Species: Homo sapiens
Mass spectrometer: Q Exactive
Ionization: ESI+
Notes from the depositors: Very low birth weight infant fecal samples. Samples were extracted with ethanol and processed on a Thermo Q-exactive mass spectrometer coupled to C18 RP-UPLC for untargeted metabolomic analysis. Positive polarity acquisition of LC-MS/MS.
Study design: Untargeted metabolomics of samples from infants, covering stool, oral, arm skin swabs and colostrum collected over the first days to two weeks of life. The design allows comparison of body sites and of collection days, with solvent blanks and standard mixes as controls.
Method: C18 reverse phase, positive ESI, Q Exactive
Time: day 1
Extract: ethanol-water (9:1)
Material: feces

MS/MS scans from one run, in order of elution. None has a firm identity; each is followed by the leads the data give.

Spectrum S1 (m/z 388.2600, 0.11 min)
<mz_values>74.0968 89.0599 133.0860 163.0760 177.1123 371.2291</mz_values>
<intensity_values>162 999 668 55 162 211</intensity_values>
By mass alone: 133.0860 C6H13O3+, 89.0599 C4H9O2+, 74.0968 C4H12N+. Commonly read as 133.0860 (polyethylene glycol unit), 89.0599 (polyethylene glycol unit), though other structures fit. Formula candidates: C20H39NO4P+ (score 0.14, explains 73%).

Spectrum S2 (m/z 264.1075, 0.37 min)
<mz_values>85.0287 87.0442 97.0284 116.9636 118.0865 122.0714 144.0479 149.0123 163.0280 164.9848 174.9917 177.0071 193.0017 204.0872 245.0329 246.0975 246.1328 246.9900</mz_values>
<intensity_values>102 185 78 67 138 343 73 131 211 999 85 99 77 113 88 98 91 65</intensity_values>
Ion formula probably C10H18NO7+. This spectrum alone may not be enough to confirm it. Some main peaks are unassigned, so the spectrum may be mixed.

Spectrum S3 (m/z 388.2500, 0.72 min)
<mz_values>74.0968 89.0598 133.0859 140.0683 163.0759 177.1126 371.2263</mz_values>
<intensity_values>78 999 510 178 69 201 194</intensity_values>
By mass alone: 89.0598 C4H9O2+, 74.0968 C4H12N+. Commonly read as 89.0598 (polyethylene glycol unit), though other structures fit. Formula candidates: C20H38NO4S+ (score 0.26, explains 73%).

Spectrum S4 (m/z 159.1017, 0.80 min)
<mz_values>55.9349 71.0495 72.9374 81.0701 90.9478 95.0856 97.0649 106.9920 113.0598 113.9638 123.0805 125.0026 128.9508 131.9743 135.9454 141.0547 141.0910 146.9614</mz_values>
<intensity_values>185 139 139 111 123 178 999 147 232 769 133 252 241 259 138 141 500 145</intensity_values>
C8H15O3+; most likely C8H14O3 as [M+H]+. No structure assigned. Some main peaks are unassigned, so the spectrum may be mixed.

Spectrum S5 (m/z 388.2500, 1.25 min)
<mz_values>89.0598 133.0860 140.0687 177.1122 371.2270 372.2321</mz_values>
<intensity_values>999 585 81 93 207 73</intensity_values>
By mass alone: 133.0860 C6H13O3+, 89.0598 C4H9O2+. Commonly read as 133.0860 (polyethylene glycol unit), 89.0598 (polyethylene glycol unit), though other structures fit. Formula candidates: C20H38NO4S+ (score 0.63, explains 78%).

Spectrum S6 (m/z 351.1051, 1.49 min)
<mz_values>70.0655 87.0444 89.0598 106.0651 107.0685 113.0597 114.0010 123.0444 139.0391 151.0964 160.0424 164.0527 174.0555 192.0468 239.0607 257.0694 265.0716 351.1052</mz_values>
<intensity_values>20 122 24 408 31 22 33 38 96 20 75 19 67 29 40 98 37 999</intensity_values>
Ion formula probably C15H20NaO8+. This ion alone may not settle the call.

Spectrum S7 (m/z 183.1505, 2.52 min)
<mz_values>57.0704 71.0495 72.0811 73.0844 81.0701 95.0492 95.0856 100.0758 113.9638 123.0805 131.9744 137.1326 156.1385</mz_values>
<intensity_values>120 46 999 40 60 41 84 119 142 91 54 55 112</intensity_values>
<ion>"C4H9+" "C4H7O+" "C4H10N+" "" "C6H9+" "C6H7O+ (C4H12N2 lost)" "C7H11+ (C3H8N2O lost)" "C5H10NO+ (C5H9N lost)" "" "C8H11O+ (C2H8N2 lost)" "" "" "C9H18NO+ (HCN lost)"</ion>
C10H19N2O+; most likely C10H18N2O as [M+H]+. No structure assigned.

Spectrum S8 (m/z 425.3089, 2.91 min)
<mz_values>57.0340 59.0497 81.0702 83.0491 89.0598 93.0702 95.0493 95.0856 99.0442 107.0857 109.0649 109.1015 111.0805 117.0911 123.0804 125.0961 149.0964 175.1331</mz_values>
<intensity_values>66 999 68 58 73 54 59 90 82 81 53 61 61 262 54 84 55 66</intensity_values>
<ion>"C3H5O+" "C3H7O+" "C6H9+" "C5H7O+" "C4H9O2+" "C7H9+" "C6H7O+" "C7H11+" "C5H7O2+" "C8H11+" "C7H9O+" "C8H13+" "C7H11O+" "C6H13O2+" "C8H11O+" "C8H13O+" "C10H13O+" "C9H19O3+"</ion>
[M+H]+ of C21H44O8, probably PPG (7), CC(O)COC(C)COC(C)COC(C)COC(C)COC(C)COC(C)CO.
Possible structures for C21H44O8 [M+H]+ (probability): PPG (7), CC(O)COC(C)COC(C)COC(C)COC(C)COC(C)COC(C)CO 78% | not listed 22%
